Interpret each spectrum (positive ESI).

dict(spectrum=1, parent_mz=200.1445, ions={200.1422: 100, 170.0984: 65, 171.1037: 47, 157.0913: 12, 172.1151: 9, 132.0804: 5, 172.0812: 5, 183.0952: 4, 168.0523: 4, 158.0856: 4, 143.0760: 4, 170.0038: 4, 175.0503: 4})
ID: Ion formula probably C14H18N+. This scan alone may not settle the call. It comes off at 10.7 min.

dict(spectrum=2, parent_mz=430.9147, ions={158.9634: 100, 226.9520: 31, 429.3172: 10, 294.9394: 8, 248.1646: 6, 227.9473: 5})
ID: Likely inorganic or metal-containing ion. Confidence 0.80. It comes off at 10.7 min.

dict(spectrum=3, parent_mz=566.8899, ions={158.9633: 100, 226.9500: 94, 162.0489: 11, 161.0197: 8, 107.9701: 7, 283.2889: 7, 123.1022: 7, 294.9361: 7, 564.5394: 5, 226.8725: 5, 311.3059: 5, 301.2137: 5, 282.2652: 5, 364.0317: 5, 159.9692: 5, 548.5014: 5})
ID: Likely inorganic or metal-containing ion. Confidence 0.80. It comes off at 11.1 min.

dict(spectrum=4, parent_mz=200.1440, ions={200.1430: (100, "C14H18N+ precursor"), 170.0955: (73, "C12H12N+ (loss of C2H6)"), 171.1010: 30, 172.1018: 13, 157.0920: 11, 175.0641: 8, 184.1113: (8, "C13H14N+ (loss of CH4)"), 170.0511: 7, 158.0625: 5, 119.0778: 5, 169.0819: 5, 130.0716: 4, 198.1929: 4, 104.0269: 4, 181.1101: 4, 158.0875: 3})
ID: Ion formula probably C14H18N+. This spectrum alone may not be enough to confirm it. Confidence 0.59. It comes off at 11.2 min.

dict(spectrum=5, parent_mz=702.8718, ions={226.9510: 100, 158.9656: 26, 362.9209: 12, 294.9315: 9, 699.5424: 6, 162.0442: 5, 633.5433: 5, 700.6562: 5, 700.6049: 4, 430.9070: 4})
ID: Probably not a sample metabolite as such: salt cluster ion, C10O10F15Na6+. Confidence 0.64. It comes off at 11.2 min.

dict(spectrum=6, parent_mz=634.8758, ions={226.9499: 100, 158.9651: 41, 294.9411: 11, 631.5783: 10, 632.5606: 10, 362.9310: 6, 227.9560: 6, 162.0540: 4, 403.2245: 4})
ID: Likely inorganic or metal-containing ion. Confidence 0.80. It comes off at 11.3 min.

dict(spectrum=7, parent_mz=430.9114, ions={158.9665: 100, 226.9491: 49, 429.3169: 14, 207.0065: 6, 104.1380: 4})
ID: Likely inorganic or metal-containing ion. This scan alone may not settle the call. Confidence 0.78. It comes off at 11.3 min.

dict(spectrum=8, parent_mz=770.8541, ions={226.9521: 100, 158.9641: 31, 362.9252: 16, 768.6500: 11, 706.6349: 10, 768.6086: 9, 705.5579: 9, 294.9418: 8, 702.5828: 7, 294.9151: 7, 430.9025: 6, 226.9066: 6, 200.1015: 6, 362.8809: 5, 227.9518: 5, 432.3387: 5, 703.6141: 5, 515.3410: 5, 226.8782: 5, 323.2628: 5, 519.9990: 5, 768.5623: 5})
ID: Probably not a sample metabolite as such: salt cluster ion, C11H7O18F6Na10+. This scan alone may not settle the call. Confidence 0.87. It comes off at 11.3 min.

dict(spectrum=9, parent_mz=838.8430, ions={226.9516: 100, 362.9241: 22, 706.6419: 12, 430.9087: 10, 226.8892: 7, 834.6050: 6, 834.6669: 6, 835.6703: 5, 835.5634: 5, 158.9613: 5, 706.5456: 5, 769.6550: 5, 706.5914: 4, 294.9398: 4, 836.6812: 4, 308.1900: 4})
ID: Probably not a sample metabolite as such: salt cluster ion, C12H8O20F6Na11+. Confidence 0.89. It comes off at 11.4 min.

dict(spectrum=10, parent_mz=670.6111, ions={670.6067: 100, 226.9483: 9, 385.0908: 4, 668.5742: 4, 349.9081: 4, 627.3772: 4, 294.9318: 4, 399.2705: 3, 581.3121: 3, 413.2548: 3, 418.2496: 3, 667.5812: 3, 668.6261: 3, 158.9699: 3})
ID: Ion formula probably C42H81NNaO3+. This ion alone may not settle the call. It comes off at 11.5 min.

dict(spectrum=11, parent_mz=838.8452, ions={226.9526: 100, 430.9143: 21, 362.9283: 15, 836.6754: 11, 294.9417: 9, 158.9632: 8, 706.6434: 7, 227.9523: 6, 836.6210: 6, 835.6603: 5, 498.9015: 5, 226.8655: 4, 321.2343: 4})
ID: Probably not a sample metabolite as such: salt cluster ion, C12H8O20F6Na11+. Confidence 0.89. It comes off at 11.7 min.

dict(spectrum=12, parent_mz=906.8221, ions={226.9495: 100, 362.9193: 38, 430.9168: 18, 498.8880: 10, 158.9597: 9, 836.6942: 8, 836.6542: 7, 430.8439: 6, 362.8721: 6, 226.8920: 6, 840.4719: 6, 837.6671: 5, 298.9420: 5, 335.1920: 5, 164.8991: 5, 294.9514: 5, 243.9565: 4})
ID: Probably not a sample metabolite as such: salt cluster ion, C13H13O26Na14+. This scan alone may not settle the call. Confidence 0.88. It comes off at 11.8 min.

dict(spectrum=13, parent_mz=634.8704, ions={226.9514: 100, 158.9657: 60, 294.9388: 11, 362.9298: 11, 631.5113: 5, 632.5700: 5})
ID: Likely inorganic or metal-containing ion. Confidence 0.80. It comes off at 11.8 min.

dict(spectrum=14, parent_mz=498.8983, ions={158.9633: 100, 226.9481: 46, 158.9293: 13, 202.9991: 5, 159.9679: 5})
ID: Likely inorganic or metal-containing ion. Confidence 0.80. It comes off at 11.9 min.

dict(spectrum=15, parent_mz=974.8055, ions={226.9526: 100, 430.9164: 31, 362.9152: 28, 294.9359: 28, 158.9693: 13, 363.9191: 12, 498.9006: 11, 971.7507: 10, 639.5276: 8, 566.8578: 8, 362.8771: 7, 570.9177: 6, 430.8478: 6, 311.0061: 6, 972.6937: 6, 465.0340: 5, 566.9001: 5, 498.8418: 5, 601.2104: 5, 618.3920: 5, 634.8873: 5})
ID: Probably not a sample metabolite as such: salt cluster ion, C14H14O28Na15+. Confidence 0.67. It comes off at 12.0 min.

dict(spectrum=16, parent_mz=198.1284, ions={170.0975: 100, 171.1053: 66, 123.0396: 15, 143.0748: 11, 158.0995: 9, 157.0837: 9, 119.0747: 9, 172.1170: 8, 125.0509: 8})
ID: Tentative formulas, best first: C14H16N+ 0.71. Top candidate: [M+H]+ of C14H15N. Losses from the precursor: C2H4 to 170.0975. It comes off at 12.1 min.

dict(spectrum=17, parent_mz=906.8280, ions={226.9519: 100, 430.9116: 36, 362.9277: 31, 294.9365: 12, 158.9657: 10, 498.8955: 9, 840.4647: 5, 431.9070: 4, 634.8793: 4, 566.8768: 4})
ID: Probably not a sample metabolite as such: salt cluster ion, C13H13O26Na14+. Confidence 0.90. It comes off at 12.2 min.

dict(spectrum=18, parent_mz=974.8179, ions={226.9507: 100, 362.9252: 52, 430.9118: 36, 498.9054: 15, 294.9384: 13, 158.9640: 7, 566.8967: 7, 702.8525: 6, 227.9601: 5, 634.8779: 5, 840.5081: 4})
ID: Probably not a sample metabolite as such: salt cluster ion, C14H14O28Na15+. Confidence 0.65. It comes off at 12.2 min.

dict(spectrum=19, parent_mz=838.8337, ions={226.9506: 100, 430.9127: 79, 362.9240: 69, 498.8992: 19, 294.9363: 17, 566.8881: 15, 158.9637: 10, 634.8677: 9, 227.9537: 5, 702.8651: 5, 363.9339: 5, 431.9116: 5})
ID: Probably not a sample metabolite as such: salt cluster ion, C12H8O20F6Na11+. Confidence 0.89. It comes off at 12.2 min.

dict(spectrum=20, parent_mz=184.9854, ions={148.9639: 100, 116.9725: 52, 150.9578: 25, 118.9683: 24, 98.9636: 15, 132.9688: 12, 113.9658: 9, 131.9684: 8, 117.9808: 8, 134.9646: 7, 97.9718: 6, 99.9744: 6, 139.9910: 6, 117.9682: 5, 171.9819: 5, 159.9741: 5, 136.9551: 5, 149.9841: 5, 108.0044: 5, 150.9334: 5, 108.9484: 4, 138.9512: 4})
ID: Likely inorganic or metal-containing ion. Confidence 0.80. It comes off at 12.4 min.

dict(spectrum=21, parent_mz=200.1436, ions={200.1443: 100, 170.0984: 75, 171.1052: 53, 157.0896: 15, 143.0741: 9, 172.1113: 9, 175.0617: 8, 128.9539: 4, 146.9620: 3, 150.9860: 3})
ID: The ion is C14H18N+. This scan alone may not settle the call. It comes off at 12.8 min.

dict(spectrum=22, parent_mz=200.1434, ions={200.1436: (100, "C14H18N+ precursor"), 170.0964: (58, "C12H12N+ (loss of C2H6)"), 171.1042: 24, 172.1069: 8, 157.0943: 7, 143.0760: 7, 175.0642: 5, 168.0784: 4, 184.1074: 4, 158.0638: 3, 185.1208: 3})
ID: C14H18N+; most likely C14H17N as [M+H]+. No structure assigned. Confidence 0.87. It comes off at 13.3 min.

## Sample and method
Source given for the study: animalia
Mass spectrometer: maXis
Preparation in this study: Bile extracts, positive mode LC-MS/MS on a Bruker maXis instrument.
Method: positive mode LC-MS/MS, maXis
Material: bile
Dataset: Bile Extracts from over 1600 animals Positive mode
